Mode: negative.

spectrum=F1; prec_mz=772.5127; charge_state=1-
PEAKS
96.0854 ... 3.1 / 120.9674 ... 3.8 / 251.2015 ... 4.4 <C16H27O2-> / 255.0748 ... 3.6 / 267.2328 ... 100.0 <C17H31O2-> / 522.2866 ... 5.1
579.0506 ... 3.5 / 661.9122 ... 3.5 / 772.5162 ... 15.8 <C41H75NO10P- (precursor)>
$$$$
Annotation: Best ion formula, uncertain: C41H75NO10P-. Class: Glycerophospholipids. A better scan would help confirm this. Retention 589 s. Collision energy 30.

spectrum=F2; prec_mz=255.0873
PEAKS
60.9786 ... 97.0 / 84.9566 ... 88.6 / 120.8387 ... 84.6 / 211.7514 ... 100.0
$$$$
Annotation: Best ion formula, uncertain: C12H15O6-. A better scan would help confirm this. The spectrum may be mixed. Retention 588 s. Collision energy 30.

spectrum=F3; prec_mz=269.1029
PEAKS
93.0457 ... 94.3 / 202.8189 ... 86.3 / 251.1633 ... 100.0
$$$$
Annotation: Best ion formula, uncertain: C13H17O6-. A better scan would help confirm this. The spectrum may be mixed. Retention 588 s. Collision energy 30.

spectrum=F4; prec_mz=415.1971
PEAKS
57.0345 ... 18.2 <C3H5O-> / 59.0138 ... 100.0 <C2H3O2-> / 87.0086 ... 23.4 <C3H3O3-> / 89.0248 ... 13.7 <C3H5O3-> / 143.0719 ... 17.7 <C7H11O3-> / 208.0660 ... 15.7
$$$$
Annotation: Best ion formula, uncertain: C20H31O9-. The spectrum may be mixed. Retention 588 s. Collision energy 30.

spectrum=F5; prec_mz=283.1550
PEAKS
81.0349 ... 56.7 <C5H5O-> / 83.0502 ... 95.7 <C5H7O-> / 99.0447 ... 87.3 <C5H7O2-> / 239.2018 ... 90.9 / 283.1573 ... 100.0 <C15H23O5- (precursor)>
$$$$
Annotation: Best ion formula, uncertain: C15H23O5-. The spectrum may be mixed. Retention 590 s. Collision energy 30.

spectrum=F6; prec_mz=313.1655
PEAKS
59.0140 ... 100.0 <C2H3O2-> / 87.0089 ... 26.6 <C3H3O3-> / 91.0223 ... 23.6 / 175.9012 ... 19.3 / 313.1668 ... 37.9 <C16H25O6- (precursor)>
$$$$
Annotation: Best ion formula, uncertain: C16H25O6-. The spectrum may be mixed. Retention 590 s. Collision energy 30.

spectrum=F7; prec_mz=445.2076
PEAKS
57.0347 ... 23.8 <C3H5O-> / 59.0137 ... 100.0 <C2H3O2-> / 110.1349 ... 19.9 / 113.0607 ... 31.4 <C6H9O2->
$$$$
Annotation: Best ion formula, uncertain: C21H33O10-. A better scan would help confirm this. The spectrum may be mixed. Retention 588 s. Collision energy 30.

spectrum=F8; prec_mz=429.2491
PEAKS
59.0139 ... 100.0 <C2H3O2-> / 87.0091 ... 28.9 <C3H3O3-> / 97.0666 ... 20.7 <C6H9O-> / 393.0940 ... 20.6
$$$$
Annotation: Best ion formula, uncertain: C22H37O8-. A better scan would help confirm this. The spectrum may be mixed. Retention 589 s. Collision energy 30.

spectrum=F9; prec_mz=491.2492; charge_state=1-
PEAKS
59.0139 ... 100.0 <C2H3O2-> / 66.9569 ... 38.5 / 97.0664 ... 35.3 <C6H9O-> / 108.9199 ... 34.3 / 404.1942 ... 39.9
$$$$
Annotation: Best ion formula, uncertain: C23H39O11-. The spectrum may be mixed. Retention 590 s. Collision energy 30.

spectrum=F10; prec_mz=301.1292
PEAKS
57.0344 ... 21.5 <C3H5O-> / 59.0138 ... 100.0 <C2H3O2-> / 87.0089 ... 26.2 <C3H3O3-> / 87.0450 ... 23.4 <C4H7O2-> / 97.0659 ... 20.1 <C6H9O-> / 113.0240 ... 18.8 <C5H5O3->
241.1090 ... 15.8 <C12H17O5- loss of C2H4O2> / 301.1285 ... 27.2 <C14H21O7- (precursor)>
$$$$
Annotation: Best ion formula, uncertain: C14H21O7-. The spectrum may be mixed. Retention 588 s. Collision energy 30.

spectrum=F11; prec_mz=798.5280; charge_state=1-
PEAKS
279.2333 ... 100.0 <C18H31O2-> / 281.2497 ... 25.6 / 305.2491 ... 22.5 <C20H33O2-> / 798.5352 ... 25.7 <C43H77NO10P- (precursor)>
$$$$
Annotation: Best ion formula, uncertain: C43H77NO10P-. Retention 588 s. Collision energy 30.

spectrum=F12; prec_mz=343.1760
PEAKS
59.0137 ... 100.0 <C2H3O2-> / 79.9907 ... 22.1 <C4O2-•> / 88.9806 ... 18.7 / 132.9130 ... 19.5 / 159.1098 ... 25.7
$$$$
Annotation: Best ion formula, uncertain: C17H27O7-. The spectrum may be mixed. Retention 590 s. Collision energy 30.

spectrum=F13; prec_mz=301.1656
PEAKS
59.0138 ... 100.0 <C2H3O2-> / 73.0290 ... 22.5 <C3H5O2-> / 76.0089 ... 19.2 / 87.0090 ... 43.8 <C3H3O3-> / 99.9196 ... 25.0 / 142.8491 ... 20.8
172.0128 ... 17.9 / 191.9891 ... 19.7 / 301.1671 ... 32.5 <C15H25O6- (precursor)>
$$$$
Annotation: Composition C15H25O6-; not identified further. A better scan would help confirm this. The spectrum may be mixed. Retention 589 s. Collision energy 30.

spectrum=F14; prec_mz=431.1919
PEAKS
50.9575 ... 19.7 / 59.0138 ... 100.0 <C2H3O2-> / 87.0091 ... 54.8 <C3H3O3-> / 185.0818 ... 20.3 <C9H13O4->
$$$$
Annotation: Best ion formula, uncertain: C20H31O10-. The spectrum may be mixed. Retention 588 s. Collision energy 30.

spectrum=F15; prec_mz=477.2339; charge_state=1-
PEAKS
57.0346 ... 24.6 <C3H5O-> / 59.0138 ... 100.0 <C2H3O2-> / 97.0660 ... 27.2 <C6H9O-> / 99.0451 ... 18.8 <C5H7O2-> / 111.0820 ... 18.2 <C7H11O-> / 161.1583 ... 15.0
$$$$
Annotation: Best ion formula, uncertain: C22H37O11-. The spectrum may be mixed. Retention 588 s. Collision energy 30.

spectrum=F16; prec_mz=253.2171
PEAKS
130.0554 ... 9.1 / 171.1039 ... 9.4 / 209.1550 ... 73.6 <C13H21O2- loss of C3H8> / 249.9695 ... 8.5 / 253.2165 ... 100.0 <C16H29O2- (precursor)>
$$$$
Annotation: C16H29O2-; most likely C16H30O2 as [M-H]-. No structure assigned. The spectrum may be mixed. Retention 589 s. Collision energy 30.

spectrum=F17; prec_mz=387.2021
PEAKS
57.0641 ... 16.8 / 59.0138 ... 100.0 <C2H3O2-> / 75.9915 ... 15.1 / 104.8570 ... 14.9 / 143.0716 ... 22.7 <C7H11O3-> / 387.2037 ... 30.7 <C19H31O8- (precursor)>
$$$$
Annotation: Best ion formula, uncertain: C19H31O8-. The spectrum may be mixed. Retention 588 s. Collision energy 30.

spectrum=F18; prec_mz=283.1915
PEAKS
57.0345 ... 42.7 <C3H5O-> / 83.0500 ... 58.8 <C5H7O-> / 99.0450 ... 56.3 <C5H7O2-> / 265.1778 ... 35.1 / 283.1938 ... 100.0 <C16H27O4- (precursor)>
$$$$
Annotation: C16H27O4-; most likely C16H28O4 as [M-H]-. No structure assigned. The spectrum may be mixed. Retention 588 s. Collision energy 30.
Ranked candidates for C16H28O4 [M-H]-: 12-(3-acetyloxiran-2-yl)dodecanoic acid, CC(=O)C1OC1CCCCCCCCCCCC(=O)O: 0.18; other: 0.82

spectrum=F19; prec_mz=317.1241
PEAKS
57.0347 ... 38.8 <C3H5O-> / 59.0139 ... 100.0 <C2H3O2-> / 75.9370 ... 22.2 / 87.0088 ... 52.4 <C3H3O3-> / 87.0449 ... 18.7 <C4H7O2-> / 99.0453 ... 72.2 <C5H7O2->
113.0609 ... 27.3 <C6H9O2-> / 143.0724 ... 23.5
$$$$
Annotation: Best ion formula, uncertain: C14H21O8-. The spectrum may be mixed. Retention 588 s. Collision energy 30.

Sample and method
Species: Caenorhabditis elegans
Instrument: Thermo Orbitrap ID-X Tribrid
Material: whole worms (day 1 adults)
Method: negative mode lipidomics, C18
Genotype: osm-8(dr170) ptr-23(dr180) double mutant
Medium: NGM plates with OP50, 51 mM NaCl
Time: day 1 adult
Run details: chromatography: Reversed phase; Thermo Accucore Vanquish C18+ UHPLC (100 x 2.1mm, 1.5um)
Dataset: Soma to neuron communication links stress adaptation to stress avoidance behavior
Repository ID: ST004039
